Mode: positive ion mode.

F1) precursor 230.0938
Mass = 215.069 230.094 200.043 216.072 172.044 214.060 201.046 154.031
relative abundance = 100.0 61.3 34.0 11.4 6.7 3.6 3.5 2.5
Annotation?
Best ion formula, uncertain: C12H12N3O2+. Confidence 0.66. Retention time: 0.8 min.
Annotated peaks: m/z 230.094 precursor | m/z 215.069 C11H9N3O2+•

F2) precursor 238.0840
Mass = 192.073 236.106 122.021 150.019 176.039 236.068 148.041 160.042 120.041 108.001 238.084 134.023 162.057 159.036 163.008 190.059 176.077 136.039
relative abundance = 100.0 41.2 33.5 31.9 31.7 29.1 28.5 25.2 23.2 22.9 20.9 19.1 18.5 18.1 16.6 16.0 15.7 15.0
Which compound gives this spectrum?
Best ion formula, uncertain: C10H12N3O4+. Another ion of the same compound would help confirm this. Some main peaks are unassigned, so the spectrum may be mixed. Retention time: 1.0 min.

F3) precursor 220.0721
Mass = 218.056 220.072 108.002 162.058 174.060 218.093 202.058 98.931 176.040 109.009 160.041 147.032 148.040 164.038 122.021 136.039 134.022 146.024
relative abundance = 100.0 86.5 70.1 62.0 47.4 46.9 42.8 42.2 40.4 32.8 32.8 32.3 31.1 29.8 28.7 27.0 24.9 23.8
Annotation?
C10H10N3O3+; most likely C10H9N3O3 as [M+H]+. No structure assigned. Retention time: 1.1 min.

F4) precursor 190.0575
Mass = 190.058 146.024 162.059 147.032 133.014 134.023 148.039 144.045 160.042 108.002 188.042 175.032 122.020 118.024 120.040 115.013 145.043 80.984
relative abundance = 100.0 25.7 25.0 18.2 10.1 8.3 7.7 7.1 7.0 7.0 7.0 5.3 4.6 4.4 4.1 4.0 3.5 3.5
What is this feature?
No annotation. Retention time: 1.1 min.

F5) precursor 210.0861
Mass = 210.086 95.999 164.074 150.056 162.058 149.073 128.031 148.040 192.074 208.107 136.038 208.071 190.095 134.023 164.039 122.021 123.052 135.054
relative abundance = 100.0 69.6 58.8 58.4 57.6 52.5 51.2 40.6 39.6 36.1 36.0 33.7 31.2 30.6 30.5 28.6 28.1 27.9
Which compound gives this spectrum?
Precursor loses H2O to 192.074, C2H5NO2 to 135.054. Retention time: 1.2 min.

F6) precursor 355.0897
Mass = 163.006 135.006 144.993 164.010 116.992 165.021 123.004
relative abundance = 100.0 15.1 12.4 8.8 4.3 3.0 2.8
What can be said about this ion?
Formula candidates: C16H14F3N2O4+, score 0.14. Retention time: 1.2 min.

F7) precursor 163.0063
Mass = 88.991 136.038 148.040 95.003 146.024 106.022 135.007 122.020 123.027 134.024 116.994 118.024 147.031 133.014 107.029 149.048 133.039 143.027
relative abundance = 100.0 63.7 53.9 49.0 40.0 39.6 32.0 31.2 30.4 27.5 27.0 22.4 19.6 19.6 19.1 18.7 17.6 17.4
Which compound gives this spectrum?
Likely metal adduct ion. Confidence 0.54. Retention time: 1.2 min.

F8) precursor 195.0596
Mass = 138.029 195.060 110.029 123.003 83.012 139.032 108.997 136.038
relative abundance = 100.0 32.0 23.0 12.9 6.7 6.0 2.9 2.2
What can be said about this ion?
Not annotated. Retention time: 1.4 min.

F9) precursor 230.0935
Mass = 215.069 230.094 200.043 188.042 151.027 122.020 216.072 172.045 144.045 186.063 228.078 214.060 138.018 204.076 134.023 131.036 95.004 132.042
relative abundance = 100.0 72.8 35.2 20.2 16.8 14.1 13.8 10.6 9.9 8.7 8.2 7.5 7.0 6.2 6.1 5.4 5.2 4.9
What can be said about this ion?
Best ion formula, uncertain: C12H12N3O2+. Retention time: 1.4 min.

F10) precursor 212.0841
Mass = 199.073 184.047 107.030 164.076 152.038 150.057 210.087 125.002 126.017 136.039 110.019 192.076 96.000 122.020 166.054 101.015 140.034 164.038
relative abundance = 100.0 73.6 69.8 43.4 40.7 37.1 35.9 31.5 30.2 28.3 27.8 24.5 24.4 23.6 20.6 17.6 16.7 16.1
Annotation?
Precursor loses HF to 192.076. Retention time: 1.4 min.

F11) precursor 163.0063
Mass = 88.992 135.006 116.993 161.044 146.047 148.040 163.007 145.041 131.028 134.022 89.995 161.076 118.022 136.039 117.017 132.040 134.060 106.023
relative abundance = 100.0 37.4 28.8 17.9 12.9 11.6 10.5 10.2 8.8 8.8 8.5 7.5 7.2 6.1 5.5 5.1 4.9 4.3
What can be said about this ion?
Likely metal adduct ion. Confidence 0.52. Retention time: 1.8 min.

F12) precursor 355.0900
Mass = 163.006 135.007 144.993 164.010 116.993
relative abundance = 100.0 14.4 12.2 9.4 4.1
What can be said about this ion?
Formula candidates: C16H14F3N2O4+, score 0.17. Retention time: 1.9 min.

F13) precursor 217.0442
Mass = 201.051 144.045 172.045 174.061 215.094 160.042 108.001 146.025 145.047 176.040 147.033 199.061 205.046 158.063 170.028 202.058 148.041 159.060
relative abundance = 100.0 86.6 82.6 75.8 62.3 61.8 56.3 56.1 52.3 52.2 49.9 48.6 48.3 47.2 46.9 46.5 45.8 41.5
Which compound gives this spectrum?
Likely inorganic or metal-containing ion. This scan alone may not settle the call. Confidence 0.78. Retention time: 2.2 min.

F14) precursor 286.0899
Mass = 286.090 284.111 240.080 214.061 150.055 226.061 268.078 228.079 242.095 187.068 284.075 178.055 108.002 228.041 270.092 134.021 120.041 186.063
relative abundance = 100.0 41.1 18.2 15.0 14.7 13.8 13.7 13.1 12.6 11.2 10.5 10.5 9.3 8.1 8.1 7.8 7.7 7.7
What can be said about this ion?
Precursor loses H2O to 268.078. Retention time: 2.3 min.

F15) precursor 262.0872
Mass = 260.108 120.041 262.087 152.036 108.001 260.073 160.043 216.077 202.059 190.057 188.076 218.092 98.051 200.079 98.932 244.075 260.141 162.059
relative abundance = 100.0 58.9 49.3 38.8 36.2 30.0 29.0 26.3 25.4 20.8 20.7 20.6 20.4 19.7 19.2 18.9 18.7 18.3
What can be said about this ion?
Precursor loses H2O to 244.075. Retention time: 2.4 min.

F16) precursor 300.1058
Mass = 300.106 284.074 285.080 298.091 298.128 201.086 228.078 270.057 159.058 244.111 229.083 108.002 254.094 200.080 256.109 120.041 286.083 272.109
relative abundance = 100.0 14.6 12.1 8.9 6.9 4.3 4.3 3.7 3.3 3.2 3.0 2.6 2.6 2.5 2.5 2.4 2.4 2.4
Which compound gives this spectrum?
Precursor loses CO to 272.109, C6H12O6 to 120.041. Retention time: 2.6 min.

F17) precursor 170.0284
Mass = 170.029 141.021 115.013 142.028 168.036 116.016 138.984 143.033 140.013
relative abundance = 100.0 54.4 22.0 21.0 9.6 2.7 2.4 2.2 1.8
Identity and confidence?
Probably not a sample metabolite as such: calcium adduct ion, CaC9H8N+. Confidence 0.57. Retention time: 2.6 min.

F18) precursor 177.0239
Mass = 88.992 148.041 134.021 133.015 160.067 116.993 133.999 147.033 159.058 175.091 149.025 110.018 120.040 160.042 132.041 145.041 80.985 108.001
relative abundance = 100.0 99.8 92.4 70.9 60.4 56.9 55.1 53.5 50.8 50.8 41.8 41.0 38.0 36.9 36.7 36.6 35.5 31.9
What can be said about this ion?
Probably not a sample metabolite as such: calcium adduct ion, CaC5H12NOCl+. Confidence 0.59. Retention time: 2.6 min.

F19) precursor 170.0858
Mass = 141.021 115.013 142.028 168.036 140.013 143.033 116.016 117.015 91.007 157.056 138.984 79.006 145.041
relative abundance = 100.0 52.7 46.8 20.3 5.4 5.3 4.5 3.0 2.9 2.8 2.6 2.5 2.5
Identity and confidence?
Probably not a sample metabolite as such: calcium adduct ion, CaC7H16NO+. Confidence 0.65. Retention time: 2.7 min.

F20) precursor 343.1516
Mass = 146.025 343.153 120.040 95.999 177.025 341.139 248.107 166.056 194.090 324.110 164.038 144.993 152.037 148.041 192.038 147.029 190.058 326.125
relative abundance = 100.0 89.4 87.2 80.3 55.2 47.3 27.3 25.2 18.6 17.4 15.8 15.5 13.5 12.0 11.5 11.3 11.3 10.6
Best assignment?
Precursor loses NH3 to 326.125. Retention time: 2.7 min.

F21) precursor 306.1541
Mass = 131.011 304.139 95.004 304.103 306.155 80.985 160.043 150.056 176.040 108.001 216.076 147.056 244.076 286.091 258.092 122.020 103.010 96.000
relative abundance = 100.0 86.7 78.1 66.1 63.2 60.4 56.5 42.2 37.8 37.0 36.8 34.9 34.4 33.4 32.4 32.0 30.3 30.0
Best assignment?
Best ion formula, uncertain: C13H24NO7+. This spectrum alone may not be enough to confirm it. Some main peaks are unassigned, so the spectrum may be mixed. Retention time: 2.8 min.

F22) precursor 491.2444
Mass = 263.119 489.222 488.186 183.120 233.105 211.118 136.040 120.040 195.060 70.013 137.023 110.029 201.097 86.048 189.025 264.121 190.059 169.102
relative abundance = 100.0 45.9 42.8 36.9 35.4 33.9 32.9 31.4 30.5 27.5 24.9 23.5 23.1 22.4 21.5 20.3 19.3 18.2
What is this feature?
Fragments with one fitting formula: 169.102 C13H13+. Retention time: 2.8 min.

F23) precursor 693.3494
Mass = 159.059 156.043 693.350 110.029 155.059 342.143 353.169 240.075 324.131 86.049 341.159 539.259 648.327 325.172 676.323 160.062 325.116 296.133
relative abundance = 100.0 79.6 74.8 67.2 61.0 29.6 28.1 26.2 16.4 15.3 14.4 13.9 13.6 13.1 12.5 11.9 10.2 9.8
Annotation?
Precursor loses NH3 to 676.323, CH3NO to 648.327. Retention time: 2.9 min.

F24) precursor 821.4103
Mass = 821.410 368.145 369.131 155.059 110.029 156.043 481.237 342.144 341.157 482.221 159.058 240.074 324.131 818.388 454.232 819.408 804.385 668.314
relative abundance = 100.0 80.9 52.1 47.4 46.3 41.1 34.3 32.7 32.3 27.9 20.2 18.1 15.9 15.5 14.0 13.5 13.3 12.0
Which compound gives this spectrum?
Precursor loses NH3 to 804.385. Retention time: 2.9 min.

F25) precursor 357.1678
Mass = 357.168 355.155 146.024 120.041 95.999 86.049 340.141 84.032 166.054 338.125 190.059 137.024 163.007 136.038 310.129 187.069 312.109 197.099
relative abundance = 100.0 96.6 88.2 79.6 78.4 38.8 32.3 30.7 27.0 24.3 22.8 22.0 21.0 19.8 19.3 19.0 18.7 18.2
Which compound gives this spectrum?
Precursor loses NH3 to 340.141, C2H7N to 312.109. Retention time: 2.9 min.

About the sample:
Organism: Paenibacillus peoriae
Instrument: impact HD
Material: ground coffee culture extract
Extract: 50% methanol in water
Time: day 2
Data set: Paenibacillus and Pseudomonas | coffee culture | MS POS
